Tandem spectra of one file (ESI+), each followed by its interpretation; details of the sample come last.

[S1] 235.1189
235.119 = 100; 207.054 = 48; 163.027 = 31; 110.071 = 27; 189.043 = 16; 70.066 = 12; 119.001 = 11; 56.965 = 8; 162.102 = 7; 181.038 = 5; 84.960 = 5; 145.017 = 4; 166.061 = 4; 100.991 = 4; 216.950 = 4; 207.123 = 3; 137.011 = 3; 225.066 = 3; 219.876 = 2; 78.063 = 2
Best ion formula, uncertain: C11H15N4O2+. Retention 25 s.

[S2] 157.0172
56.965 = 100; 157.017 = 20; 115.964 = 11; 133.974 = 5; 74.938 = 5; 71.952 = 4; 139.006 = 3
Reads as inorganic or metal-containing ion. Retention 197 s.

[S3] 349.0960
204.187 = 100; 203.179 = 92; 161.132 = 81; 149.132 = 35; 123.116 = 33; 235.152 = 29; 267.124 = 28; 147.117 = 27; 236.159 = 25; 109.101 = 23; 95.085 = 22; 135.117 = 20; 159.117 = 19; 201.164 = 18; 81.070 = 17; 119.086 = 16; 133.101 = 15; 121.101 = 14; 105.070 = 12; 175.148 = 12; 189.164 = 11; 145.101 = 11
By mass alone: 161.132 C12H17+, 159.117 C12H15+, 149.132 C11H17+, 147.117 C11H15+, 145.101 C11H13+, 135.117 C10H15+, 133.101 C10H13+, 123.116 C9H15+, 121.101 C9H13+, 119.086 C9H11+, 109.101 C8H13+, 105.070 C8H9+, 95.085 C7H11+, 81.070 C6H9+. Retention 252 s.

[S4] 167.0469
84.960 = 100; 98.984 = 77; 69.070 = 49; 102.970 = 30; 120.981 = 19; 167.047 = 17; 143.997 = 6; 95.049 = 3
Best ion formula, uncertain: C5H12O4P+. This ion alone may not settle the call. Much of the strong signal is not assigned to this ion. Retention 357 s.

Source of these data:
Source given for the study: environmental samples
Mass spectrometer: Q Exactive
Sample: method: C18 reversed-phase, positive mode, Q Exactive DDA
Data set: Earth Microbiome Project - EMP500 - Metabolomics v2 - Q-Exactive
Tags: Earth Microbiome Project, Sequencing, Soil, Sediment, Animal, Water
